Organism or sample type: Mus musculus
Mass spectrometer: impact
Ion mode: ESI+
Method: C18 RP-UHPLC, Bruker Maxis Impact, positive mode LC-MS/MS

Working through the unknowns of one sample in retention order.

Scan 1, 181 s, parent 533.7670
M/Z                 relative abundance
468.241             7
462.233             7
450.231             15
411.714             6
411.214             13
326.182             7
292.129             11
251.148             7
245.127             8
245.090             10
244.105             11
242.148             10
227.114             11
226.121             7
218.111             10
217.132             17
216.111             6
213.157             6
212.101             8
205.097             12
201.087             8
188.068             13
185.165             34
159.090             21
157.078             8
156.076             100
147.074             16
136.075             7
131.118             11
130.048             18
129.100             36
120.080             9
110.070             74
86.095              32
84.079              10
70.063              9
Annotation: By mass alone: 86.095 C5H12N+, 84.079 C5H10N+. Often a marker: 86.095 (leucine or isoleucine immonium); isomers are possible. No confident formula. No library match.

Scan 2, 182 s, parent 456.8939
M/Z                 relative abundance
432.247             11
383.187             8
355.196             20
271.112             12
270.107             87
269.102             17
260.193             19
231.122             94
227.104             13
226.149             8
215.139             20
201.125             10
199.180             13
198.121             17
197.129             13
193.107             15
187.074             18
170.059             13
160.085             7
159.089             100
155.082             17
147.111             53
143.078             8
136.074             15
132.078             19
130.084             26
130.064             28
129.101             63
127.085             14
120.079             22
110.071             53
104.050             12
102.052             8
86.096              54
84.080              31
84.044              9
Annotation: By mass alone: 147.111 C6H15N2O2+, 104.050 C7H6N+, 86.096 C5H12N+, 84.080 C5H10N+, 84.044 C4H6NO+. Often a marker: 86.096 (leucine or isoleucine immonium), 84.080 (lysine or pipecolate immonium); isomers are possible. No confident formula. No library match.

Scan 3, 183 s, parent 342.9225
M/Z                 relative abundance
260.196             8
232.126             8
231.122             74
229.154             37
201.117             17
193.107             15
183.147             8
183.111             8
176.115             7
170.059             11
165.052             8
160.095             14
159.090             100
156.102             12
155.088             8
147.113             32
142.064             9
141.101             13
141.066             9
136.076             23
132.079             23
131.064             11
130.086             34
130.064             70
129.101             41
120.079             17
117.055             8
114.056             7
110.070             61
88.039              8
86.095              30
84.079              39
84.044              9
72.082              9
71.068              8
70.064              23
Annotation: By mass alone: 114.056 C5H8NO2+, 88.039 C3H6NO2+, 86.095 C5H12N+, 84.079 C5H10N+, 84.044 C4H6NO+, 70.064 C4H8N+. Often a marker: 86.095 (leucine or isoleucine immonium), 84.079 (lysine or pipecolate immonium), 70.064 (proline immonium); isomers are possible. No confident formula. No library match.

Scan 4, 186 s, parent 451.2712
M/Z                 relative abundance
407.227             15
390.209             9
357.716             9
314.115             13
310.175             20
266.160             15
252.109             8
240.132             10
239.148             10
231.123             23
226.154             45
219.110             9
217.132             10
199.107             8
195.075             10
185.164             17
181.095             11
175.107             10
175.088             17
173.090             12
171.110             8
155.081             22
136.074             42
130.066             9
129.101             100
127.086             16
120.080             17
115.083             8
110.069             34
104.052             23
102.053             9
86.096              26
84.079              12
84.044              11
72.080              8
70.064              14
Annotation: By mass alone: 130.066 C9H8N+, 86.096 C5H12N+, 84.079 C5H10N+, 84.044 C4H6NO+, 72.080 C4H10N+, 70.064 C4H8N+. Often a marker: 86.096 (leucine or isoleucine immonium); isomers are possible. No confident formula. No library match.

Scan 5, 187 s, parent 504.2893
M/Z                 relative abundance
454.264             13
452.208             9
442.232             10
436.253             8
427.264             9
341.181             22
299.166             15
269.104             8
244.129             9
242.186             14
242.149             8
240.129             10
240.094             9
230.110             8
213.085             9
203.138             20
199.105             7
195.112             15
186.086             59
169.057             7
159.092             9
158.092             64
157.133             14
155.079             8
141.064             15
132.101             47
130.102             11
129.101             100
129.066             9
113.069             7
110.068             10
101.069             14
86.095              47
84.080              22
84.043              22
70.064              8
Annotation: By mass alone: 101.069 C4H9N2O+, 86.095 C5H12N+, 84.080 C5H10N+, 70.064 C4H8N+. Often a marker: 86.095 (leucine or isoleucine immonium), 84.080 (lysine or pipecolate immonium); isomers are possible. No confident formula. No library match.

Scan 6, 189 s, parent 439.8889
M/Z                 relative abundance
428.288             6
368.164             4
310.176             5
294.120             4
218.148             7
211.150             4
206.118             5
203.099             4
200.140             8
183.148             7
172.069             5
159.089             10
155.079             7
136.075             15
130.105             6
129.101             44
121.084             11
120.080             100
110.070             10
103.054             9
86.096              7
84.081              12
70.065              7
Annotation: By mass alone: 103.054 C8H7+, 86.096 C5H12N+, 84.081 C5H10N+, 70.065 C4H8N+. No confident formula. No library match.

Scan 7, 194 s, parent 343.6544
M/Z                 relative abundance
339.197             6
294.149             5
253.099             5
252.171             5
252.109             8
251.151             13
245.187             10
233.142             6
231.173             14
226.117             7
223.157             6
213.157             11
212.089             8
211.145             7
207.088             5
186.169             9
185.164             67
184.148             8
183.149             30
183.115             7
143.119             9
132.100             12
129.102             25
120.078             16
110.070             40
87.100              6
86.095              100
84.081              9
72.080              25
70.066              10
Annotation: By mass alone: 143.119 C7H15N2O+, 86.095 C5H12N+, 84.081 C5H10N+, 72.080 C4H10N+, 70.066 C4H8N+. Often a marker: 86.095 (leucine or isoleucine immonium); isomers are possible. No confident formula. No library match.

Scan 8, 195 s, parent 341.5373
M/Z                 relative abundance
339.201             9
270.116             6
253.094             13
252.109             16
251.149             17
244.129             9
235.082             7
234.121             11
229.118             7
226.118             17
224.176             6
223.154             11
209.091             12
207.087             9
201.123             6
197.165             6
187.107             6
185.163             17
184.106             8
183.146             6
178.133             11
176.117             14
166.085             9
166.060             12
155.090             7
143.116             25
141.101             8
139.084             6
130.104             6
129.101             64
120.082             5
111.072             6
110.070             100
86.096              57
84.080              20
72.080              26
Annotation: By mass alone: 86.096 C5H12N+, 84.080 C5H10N+, 72.080 C4H10N+. Often a marker: 86.096 (leucine or isoleucine immonium), 84.080 (lysine or pipecolate immonium); isomers are possible. No confident formula. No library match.

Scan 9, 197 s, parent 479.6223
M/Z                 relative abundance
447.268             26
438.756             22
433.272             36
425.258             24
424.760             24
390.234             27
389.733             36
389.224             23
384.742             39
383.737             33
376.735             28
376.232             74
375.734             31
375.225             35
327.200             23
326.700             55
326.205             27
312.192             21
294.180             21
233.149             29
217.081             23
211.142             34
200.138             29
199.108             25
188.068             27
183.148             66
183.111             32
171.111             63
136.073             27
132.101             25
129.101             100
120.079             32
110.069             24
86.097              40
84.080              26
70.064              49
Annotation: By mass alone: 86.097 C5H12N+, 84.080 C5H10N+, 70.064 C4H8N+. Often a marker: 86.097 (leucine or isoleucine immonium), 84.080 (lysine or pipecolate immonium), 70.064 (proline immonium); isomers are possible. No confident formula. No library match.

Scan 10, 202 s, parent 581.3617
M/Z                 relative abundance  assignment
581.362             57                  C28H49N6O7+ precursor
385.240             19                  C13H33N6O7+
368.234             5
367.233             22                  C18H31N4O4+
339.234             6                   C12H31N6O5+
311.215             6
310.210             29
273.159             7
272.158             50
226.154             4                   C11H20N3O2+
216.141             10
215.137             81
198.129             11
197.127             92                  C10H17N2O2+
170.134             7
169.132             100                 C9H17N2O+
155.079             22                  C5H9N5O+•
136.073             10
129.101             7                   C6H13N2O+
127.085             9                   C6H11N2O+
120.080             4
86.096              9                   C5H12N+
70.064              8                   C4H8N+
Annotation: [M+H]+ of C28H48N6O7; a weak lead is CC(C)CC(NC(=O)C(NC(=O)C1CCCN1)C(C)C)C(=O)NCC(=O)N1CCCC1C(=O)NC(C(=O)O)C(C)C or something close to it. Class: Polypeptides.
Candidates for C28H48N6O7 [M+H]+, with the chance of each: CC(C)CC(NC(=O)C(NC(=O)C1CCCN1)C(C)C)C(=O)NCC(=O)N1CCCC1C(=O)NC(C(=O)O)C(C)C (20%); not listed (80%)

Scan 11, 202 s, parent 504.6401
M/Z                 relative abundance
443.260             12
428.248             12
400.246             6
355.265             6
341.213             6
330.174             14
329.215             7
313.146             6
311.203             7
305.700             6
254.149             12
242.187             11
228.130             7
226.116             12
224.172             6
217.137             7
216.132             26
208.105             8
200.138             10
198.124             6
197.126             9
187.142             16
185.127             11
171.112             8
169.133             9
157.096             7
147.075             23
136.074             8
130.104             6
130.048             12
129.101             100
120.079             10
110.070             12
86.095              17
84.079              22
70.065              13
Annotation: By mass alone: 147.075 C5H11N2O3+, 84.079 C5H10N+, 70.065 C4H8N+. Often a marker: 84.079 (lysine or pipecolate immonium); isomers are possible. No confident formula. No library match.

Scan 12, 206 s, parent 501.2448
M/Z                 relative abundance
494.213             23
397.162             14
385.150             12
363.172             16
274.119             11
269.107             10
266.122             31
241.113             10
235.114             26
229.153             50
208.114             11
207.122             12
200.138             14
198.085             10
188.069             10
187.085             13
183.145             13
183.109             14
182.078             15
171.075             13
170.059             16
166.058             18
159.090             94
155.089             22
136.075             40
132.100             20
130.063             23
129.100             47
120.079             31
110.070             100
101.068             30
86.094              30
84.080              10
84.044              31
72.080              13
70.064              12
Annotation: By mass alone: 84.080 C5H10N+, 84.044 C4H6NO+, 72.080 C4H10N+, 70.064 C4H8N+. Often a marker: 84.044 (glutamate or glutamine fragment); isomers are possible. No confident formula. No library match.

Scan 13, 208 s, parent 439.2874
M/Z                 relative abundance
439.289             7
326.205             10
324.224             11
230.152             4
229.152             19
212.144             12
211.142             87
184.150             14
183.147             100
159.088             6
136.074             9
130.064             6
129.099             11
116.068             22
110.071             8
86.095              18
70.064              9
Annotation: C22H39N4O5+; most likely C22H38N4O5 as [M+H]+. No structure assigned.

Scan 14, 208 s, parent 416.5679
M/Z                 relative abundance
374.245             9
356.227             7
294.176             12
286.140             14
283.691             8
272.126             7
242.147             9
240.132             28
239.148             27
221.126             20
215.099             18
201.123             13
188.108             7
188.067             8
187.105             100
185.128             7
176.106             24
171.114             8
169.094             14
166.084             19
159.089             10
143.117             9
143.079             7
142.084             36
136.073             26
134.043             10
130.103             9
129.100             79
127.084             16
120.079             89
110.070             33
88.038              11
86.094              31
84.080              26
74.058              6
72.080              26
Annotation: By mass alone: 84.080 C5H10N+, 72.080 C4H10N+. Often a marker: 84.080 (lysine or pipecolate immonium); isomers are possible. No confident formula. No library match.

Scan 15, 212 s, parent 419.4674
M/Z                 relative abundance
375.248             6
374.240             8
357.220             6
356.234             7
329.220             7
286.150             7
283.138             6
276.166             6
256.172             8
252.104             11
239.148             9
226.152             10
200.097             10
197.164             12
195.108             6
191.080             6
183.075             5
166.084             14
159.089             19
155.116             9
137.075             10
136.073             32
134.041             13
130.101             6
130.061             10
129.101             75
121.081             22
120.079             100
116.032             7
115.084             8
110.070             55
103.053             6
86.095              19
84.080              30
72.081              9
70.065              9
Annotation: By mass alone: 86.095 C5H12N+, 84.080 C5H10N+, 72.081 C4H10N+, 70.065 C4H8N+. Often a marker: 86.095 (leucine or isoleucine immonium), 84.080 (lysine or pipecolate immonium); isomers are possible. No confident formula. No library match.

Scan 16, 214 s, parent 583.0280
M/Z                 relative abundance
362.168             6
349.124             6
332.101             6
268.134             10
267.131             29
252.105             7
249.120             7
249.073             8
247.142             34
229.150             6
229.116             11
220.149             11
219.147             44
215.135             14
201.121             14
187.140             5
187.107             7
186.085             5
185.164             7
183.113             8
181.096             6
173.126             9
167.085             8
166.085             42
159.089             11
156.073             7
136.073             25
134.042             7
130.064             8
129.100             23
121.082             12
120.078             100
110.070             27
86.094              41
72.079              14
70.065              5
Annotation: By mass alone: 130.064 C9H8N+, 70.065 C4H8N+. No confident formula. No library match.
